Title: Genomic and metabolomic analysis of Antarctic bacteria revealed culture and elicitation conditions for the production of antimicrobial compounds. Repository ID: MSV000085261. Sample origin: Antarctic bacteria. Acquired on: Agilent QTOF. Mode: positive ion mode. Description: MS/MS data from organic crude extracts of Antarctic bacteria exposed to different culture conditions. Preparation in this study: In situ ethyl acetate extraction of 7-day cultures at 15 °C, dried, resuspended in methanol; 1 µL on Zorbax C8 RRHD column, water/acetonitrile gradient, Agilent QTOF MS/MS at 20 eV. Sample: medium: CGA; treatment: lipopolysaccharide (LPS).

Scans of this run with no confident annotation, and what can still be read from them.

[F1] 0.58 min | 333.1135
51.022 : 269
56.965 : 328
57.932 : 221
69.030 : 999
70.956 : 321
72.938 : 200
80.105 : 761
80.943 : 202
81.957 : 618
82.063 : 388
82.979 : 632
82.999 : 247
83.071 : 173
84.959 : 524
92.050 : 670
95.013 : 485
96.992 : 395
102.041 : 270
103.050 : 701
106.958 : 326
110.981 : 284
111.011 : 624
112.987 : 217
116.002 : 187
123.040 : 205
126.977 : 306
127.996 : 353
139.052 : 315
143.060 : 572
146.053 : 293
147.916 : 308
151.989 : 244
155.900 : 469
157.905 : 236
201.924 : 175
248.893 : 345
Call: Fragments with one fitting formula: 95.013 C5H3O2+, 92.050 C6H6N+. No formula scored well. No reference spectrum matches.

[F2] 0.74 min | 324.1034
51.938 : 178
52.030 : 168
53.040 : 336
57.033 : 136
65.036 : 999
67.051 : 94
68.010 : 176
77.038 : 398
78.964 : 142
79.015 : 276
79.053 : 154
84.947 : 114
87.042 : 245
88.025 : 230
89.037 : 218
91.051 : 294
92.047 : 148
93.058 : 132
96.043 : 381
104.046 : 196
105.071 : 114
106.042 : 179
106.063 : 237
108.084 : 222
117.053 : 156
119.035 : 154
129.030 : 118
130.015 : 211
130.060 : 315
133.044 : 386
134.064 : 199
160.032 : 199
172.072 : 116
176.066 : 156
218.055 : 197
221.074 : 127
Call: Fragments with one fitting formula: 117.053 C5H9O3+, 57.033 C3H5O+, 53.040 C4H5+. No formula scored well. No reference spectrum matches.

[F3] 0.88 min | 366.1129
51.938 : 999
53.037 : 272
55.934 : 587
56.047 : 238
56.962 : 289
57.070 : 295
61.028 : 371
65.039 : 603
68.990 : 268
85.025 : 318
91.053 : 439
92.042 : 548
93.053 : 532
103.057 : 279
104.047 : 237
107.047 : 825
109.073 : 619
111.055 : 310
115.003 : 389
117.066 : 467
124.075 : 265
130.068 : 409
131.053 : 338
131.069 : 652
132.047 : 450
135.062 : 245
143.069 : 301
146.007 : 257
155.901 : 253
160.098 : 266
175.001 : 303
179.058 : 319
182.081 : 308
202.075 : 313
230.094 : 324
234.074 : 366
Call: Precursor loses C5H8O4 to 234.074. Fragments with one fitting formula: 115.003 C4H3O4+, 93.053 C3H9O3+, 65.039 C5H5+, 61.028 C2H5O2+, 57.070 C4H9+. No formula scored well. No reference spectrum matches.

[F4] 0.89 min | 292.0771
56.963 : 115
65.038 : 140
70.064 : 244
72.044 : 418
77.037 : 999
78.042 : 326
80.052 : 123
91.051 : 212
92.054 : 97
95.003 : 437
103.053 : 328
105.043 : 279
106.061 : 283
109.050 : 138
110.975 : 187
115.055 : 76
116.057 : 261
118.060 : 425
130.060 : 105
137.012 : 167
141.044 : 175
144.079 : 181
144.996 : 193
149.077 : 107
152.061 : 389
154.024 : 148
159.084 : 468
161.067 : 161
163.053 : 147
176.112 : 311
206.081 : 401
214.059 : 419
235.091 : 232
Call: Fragments with one fitting formula: 115.055 C9H7+, 72.044 C3H6NO+, 70.064 C4H8N+. No formula scored well. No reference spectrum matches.

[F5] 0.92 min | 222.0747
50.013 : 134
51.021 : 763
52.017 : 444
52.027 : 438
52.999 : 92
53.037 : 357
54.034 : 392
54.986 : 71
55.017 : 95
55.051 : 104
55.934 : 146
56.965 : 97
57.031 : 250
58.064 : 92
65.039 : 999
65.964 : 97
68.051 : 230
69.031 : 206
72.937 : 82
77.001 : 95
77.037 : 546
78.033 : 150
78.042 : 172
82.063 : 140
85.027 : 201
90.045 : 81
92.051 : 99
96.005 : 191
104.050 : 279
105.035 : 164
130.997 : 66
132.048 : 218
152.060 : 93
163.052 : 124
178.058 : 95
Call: Fragments with one fitting formula: 104.050 C7H6N+, 65.039 C5H5+, 58.064 C3H8N+, 55.017 C3H3O+, 54.034 C3H4N+, 52.017 C3H2N+. No formula scored well. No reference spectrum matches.

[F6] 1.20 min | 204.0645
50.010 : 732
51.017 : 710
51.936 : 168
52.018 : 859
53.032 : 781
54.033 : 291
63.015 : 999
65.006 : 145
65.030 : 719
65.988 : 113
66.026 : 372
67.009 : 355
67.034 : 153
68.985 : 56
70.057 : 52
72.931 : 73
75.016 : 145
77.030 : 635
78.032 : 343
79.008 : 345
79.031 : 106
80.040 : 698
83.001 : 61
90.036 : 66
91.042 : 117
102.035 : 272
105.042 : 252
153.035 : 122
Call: Ion formula probably C11H10NO3+. A better scan would help confirm this. Some main peaks are unassigned, so the spectrum may be mixed.

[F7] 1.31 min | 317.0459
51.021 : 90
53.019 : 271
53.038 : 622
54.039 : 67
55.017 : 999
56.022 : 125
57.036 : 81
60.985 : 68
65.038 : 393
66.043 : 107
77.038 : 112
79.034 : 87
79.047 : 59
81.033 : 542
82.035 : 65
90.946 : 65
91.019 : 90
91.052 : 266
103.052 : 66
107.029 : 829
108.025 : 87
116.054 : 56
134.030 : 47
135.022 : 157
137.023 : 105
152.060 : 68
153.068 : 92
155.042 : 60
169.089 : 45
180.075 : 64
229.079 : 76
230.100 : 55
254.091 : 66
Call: Fragments with one fitting formula: 77.038 C6H5+, 55.017 C3H3O+. No formula scored well. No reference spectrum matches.

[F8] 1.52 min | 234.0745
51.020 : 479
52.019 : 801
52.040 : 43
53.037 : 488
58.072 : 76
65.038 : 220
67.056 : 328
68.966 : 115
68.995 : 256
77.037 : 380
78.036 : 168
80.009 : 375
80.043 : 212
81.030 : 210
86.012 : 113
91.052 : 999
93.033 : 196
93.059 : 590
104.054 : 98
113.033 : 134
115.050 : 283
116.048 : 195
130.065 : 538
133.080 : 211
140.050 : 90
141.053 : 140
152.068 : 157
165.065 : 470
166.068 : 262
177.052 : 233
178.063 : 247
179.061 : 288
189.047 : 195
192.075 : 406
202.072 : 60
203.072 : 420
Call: Fragments with one fitting formula: 130.065 C9H8N+, 113.033 C4H5N2O2+, 52.019 C3H2N+. No formula scored well. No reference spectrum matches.
